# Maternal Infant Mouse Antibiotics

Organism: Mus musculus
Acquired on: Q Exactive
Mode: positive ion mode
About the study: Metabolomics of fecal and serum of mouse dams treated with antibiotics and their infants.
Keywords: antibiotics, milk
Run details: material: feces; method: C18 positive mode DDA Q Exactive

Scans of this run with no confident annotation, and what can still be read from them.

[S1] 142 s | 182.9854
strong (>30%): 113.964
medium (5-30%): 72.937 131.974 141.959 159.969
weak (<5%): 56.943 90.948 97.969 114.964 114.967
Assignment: Reads as inorganic or metal-containing ion. Estimated probability 0.80.

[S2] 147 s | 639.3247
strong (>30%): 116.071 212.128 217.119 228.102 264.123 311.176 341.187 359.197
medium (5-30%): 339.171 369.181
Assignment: Likely formula C30H46N4O11 ([M+H]+, ion C30H47N4O11+). Estimated probability 0.90.
Fragment ions: 369.181 = C21H25N2O4+; 359.197 = C20H27N2O4+; 341.187 = C20H25N2O3+; 339.171 = C20H23N2O3+; 311.176 = C19H23N2O2+; 264.123 = C14H18NO4+; 228.102 = C14H14NO2+; 217.119 = C9H17N2O4+; 212.128 = C11H18NO3+; 116.071 = C5H10NO2+
Possible structures for C30H46N4O11 [M+H]+ (probability): CC(C)CC(NC(=O)C(Cc1ccccc1)NCC(=O)C(O)C(O)C(O)CO)C(=O)NC(C(=O)N1CCCC1C(=O)O)C(C)O (in silico), p=11%; not listed, p=89%

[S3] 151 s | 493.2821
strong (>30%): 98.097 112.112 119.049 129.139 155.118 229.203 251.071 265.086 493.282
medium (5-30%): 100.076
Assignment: [M+H]+ of C28H36N4O4; a weak lead is O=C1C2c3cc(ccc3OC2c2ccc(O)cc2)C2CC(O)=NCCCN1CCCCNCCCN2 or something close to it. Estimated probability 0.51.
Fragment ions: 493.282 = precursor; 265.086 = C17H13O3+; 251.071 = C16H11O3+; 229.203 = C11H25N4O+; 155.118 = C8H15N2O+; 129.139 = C7H17N2+; 119.049 = C8H7O+; 112.112 = C7H14N+; 100.076 = C5H10NO+; 98.097 = C6H12N+
Possible structures for C28H36N4O4 [M+H]+ (probability): O=C1C2c3cc(ccc3OC2c2ccc(O)cc2)C2CC(O)=NCCCN1CCCCNCCCN2, p=38%; O=C1CC2NCCCNCCCCN(CCCN1)C(=O)C=Cc1ccc(O)c(c1)Oc1ccc2cc1, p=10%; O=C1CC2NCCCNCCCCN(CCCN1)C(=O)C1c3c(cccc32)OC1c1ccc(O)cc1, p=5%; not listed, p=47%

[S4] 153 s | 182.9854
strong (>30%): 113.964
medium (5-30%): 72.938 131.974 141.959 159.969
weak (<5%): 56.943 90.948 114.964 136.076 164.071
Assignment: Reads as inorganic or metal-containing ion. Estimated probability 0.80.

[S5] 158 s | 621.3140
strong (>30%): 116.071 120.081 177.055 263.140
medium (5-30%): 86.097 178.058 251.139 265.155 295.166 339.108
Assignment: Likely formula C30H44N4O10 ([M+H]+, ion C30H45N4O10+). Likely class: Carboxylic acids and derivatives. Estimated probability 0.90.
Fragment ions: 339.108 = C16H19O8+; 295.166 = C15H23N2O4+; 265.155 = C14H21N2O3+; 263.140 = C14H19N2O3+; 251.139 = C13H19N2O3+; 177.055 = C10H9O3+; 120.081 = C8H10N+; 116.071 = C5H10NO2+; 86.097 = C5H12N+
Possible structures for C30H44N4O10 [M+H]+ (probability): CC=C(NCC(=O)C(O)C(O)C(O)CO)C(=O)NC(CC(C)C)C(=O)NC(Cc1ccccc1)C(=O)N1CCCC1C(=O)O (in silico), p=8%; CC=C(NCC(=O)C(O)C(O)C(O)CO)C(=O)NC(C(=O)NC(Cc1ccccc1)C(=O)N1CCCC1C(=O)O)C(C)CC (in silico), p=6%; not listed, p=86%

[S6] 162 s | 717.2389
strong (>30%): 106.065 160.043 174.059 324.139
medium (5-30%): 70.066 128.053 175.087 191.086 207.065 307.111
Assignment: Likely formula C32H40N6O9S2 ([M+H]+, ion C32H41N6O9S2+). Estimated probability 0.85.
Fragment ions: 175.087 = C10H11N2O+; 174.059 = C7H12NO2S+; 160.043 = C6H10NO2S+; 128.053 = C6H10NS+; 106.065 = C7H8N+; 70.066 = C4H8N+
Possible structures for C32H40N6O9S2 [M+H]+ (probability): CC1(C)SC(CN(C(=O)O)C(=O)C(NC(=O)C(NC(=O)C(N)c2ccccc2)C2NC(C(=O)O)C(C)(C)S2)c2ccccc2)NC1C(=O)O, p=39%; CC1(C)SC(C(NC(=O)C(NC(=O)C(NC(=O)C(N)c2ccccc2)C2NC(C(=O)O)C(C)(C)S2)c2ccccc2)C(=O)O)NC1C(=O)O, p=27%; not listed, p=34%

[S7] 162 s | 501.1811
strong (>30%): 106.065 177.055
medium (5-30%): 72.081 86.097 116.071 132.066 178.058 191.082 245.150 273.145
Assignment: Ion formula probably C24H29N4O6S+. A better scan would help confirm this. Estimated probability 0.76.
Fragment ions: 273.145 = C12H21N2O5+; 245.150 = C11H21N2O4+; 191.082 = C10H11N2O2+; 177.055 = C10H9O3+; 132.066 = C5H10NO3+; 116.071 = C5H10NO2+; 106.065 = C7H8N+; 86.097 = C5H12N+; 72.081 = C4H10N+

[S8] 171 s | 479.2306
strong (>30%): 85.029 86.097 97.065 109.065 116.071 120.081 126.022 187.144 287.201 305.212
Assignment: Low-mass fragments fit 120.081 C8H10N+, 116.071 C5H10NO2+, 109.065 C7H9O+, 97.065 C6H9O+, 86.097 C5H12N+, 85.029 C4H5O2+. Often a marker: 120.081 (phenylalanine immonium), 86.097 (leucine or isoleucine immonium); isomers are possible. No confident formula. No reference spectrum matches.

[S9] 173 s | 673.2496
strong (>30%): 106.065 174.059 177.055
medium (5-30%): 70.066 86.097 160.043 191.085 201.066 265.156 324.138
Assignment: [M+H]+ of C31H40N6O7S2; a weak lead is CC1(C)SC(CNC(=O)C(NC(=O)C(NC(=O)C(N)c2ccccc2)C2NC(C(=O)O)C(C)(C)S2)c2ccccc2)NC1C(=O)O or something close to it. Estimated probability 0.60.
Fragment ions: 265.156 = C14H21N2O3+; 174.059 = C7H12NO2S+; 160.043 = C6H10NO2S+; 106.065 = C7H8N+; 86.097 = C5H12N+; 70.066 = C4H8N+
Possible structures for C31H40N6O7S2 [M+H]+ (probability): CC1(C)SC(CNC(=O)C(NC(=O)C(NC(=O)C(N)c2ccccc2)C2NC(C(=O)O)C(C)(C)S2)c2ccccc2)NC1C(=O)O, p=60%; not listed, p=40%

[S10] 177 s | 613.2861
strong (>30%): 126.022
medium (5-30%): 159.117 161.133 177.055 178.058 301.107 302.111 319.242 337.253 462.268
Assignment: Likely formula C26H45NO10S2 ([M+NH4]+, ion C26H49N2O10S2+). Estimated probability 0.87.
Fragment ions: 302.111 = C12H18N2O7+•; 177.055 = C10H9O3+; 161.133 = C12H17+; 159.117 = C12H15+; 126.022 = C2H8NO3S+
Possible structures for C26H45NO10S2 [M+NH4]+ (probability): CC(CCC(=O)NCCS(=O)(=O)O)C1CCC2C3C(OS(=O)(=O)O)C(O)C4CC(O)CCC4(C)C3CCC12C, p=14%; not listed, p=86%

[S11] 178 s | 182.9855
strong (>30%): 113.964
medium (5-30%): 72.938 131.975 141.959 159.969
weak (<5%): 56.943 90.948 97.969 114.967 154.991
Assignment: Reads as inorganic or metal-containing ion. Estimated probability 0.80.

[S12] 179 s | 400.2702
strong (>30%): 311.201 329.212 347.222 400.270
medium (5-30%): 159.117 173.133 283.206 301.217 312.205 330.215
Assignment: Likely formula C21H34O6 ([M+NH4]+, ion C21H38NO6+). Likely class: Steroids and steroid derivatives. Estimated probability 0.85.
Fragment ions: 400.270 = precursor; 347.222 = C21H31O4+ loss of 2 H2O + NH3; 329.212 = C21H29O3+ loss of H9NO3; 311.201 = C21H27O2+ loss of H11NO4; 301.217 = C20H29O2+ loss of CH9NO4; 283.206 = C20H27O+; 173.133 = C13H17+; 159.117 = C12H15+

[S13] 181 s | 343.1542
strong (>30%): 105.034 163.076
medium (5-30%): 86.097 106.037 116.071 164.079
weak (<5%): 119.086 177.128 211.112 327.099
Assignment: [M+H]+ of C20H22O5; probably Di(propylene glycol) dibenzoate, CC(COCC(C)OC(=O)c1ccccc1)OC(=O)c1ccccc1 or a near isomer. Likely class: Benzene and substituted derivatives. Estimated probability 0.80.
Fragment ions: 211.112 = C15H15O+; 163.076 = C10H11O2+; 105.034 = C7H5O+
Possible structures for C20H22O5 [M+H]+ (probability): Di(propylene glycol) dibenzoate, CC(COCC(C)OC(=O)c1ccccc1)OC(=O)c1ccccc1, p=29%; 2-(2-benzoyloxypropoxy)propyl benzoate, CC(COC(=O)c1ccccc1)OCC(C)OC(=O)c1ccccc1, p=11%; 3-(3-benzoyloxypropoxy)propyl benzoate, O=C(OCCCOCCCOC(=O)c1ccccc1)c1ccccc1, p=10%; 2-(1-benzoyloxypropan-2-yloxy)propyl benzoate, CC(COC(=O)c1ccccc1)OC(C)COC(=O)c1ccccc1, p=9%; not listed, p=41%

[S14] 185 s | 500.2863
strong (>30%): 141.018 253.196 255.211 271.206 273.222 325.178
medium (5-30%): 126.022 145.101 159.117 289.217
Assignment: Ion formula probably C25H42NO9+. This spectrum alone may not be enough to confirm it. Estimated probability 0.72.
Fragment ions: 289.217 = C19H29O2+; 273.222 = C19H29O+; 271.206 = C19H27O+; 255.211 = C19H27+; 253.196 = C19H25+; 159.117 = C12H15+; 145.101 = C11H13+; 141.018 = C6H5O4+
Possible structures for C25H38O9 [M+NH4]+ (probability): 11-beta-hydroxyandrosterone-3-glucuronide, CC12CC(O)C3C(CCC4CC(OC5OC(C(=O)O)C(O)C(O)C5O)CCC43C)C1CCC2=O, p=18%; CC12CC(O)C3C(CCC4CC(OC(=O)C(O)C(O)C(O)C(O)C=O)CCC43C)C1CCC2=O, p=3%; not listed, p=79%

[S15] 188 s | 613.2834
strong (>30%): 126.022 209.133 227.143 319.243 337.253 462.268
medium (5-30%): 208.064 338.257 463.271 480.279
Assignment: [M+NH4]+ of C26H45NO10S2; a weak lead is 3-Sulfocholyltaurine, CC(CCC(=O)NCCS(=O)(=O)O)C1CCC2C3C(O)CC4CC(OS(=O)(=O)O)CCC4(C)C3CC(O)C12C or something close to it. Estimated probability 0.52.
Fragment ions: 227.143 = C16H19O+; 208.064 = C7H14NO4S+; 126.022 = C2H8NO3S+
Possible structures for C26H45NO10S2 [M+NH4]+ (probability): 3-Sulfocholyltaurine, CC(CCC(=O)NCCS(=O)(=O)O)C1CCC2C3C(O)CC4CC(OS(=O)(=O)O)CCC4(C)C3CC(O)C12C, p=36%; CC(CCC(=O)NCCS(=O)(=O)O)C1CCC2C3C(OS(=O)(=O)O)CC4CC(O)CCC4(C)C3CC(O)C12C, p=10%; not listed, p=54%
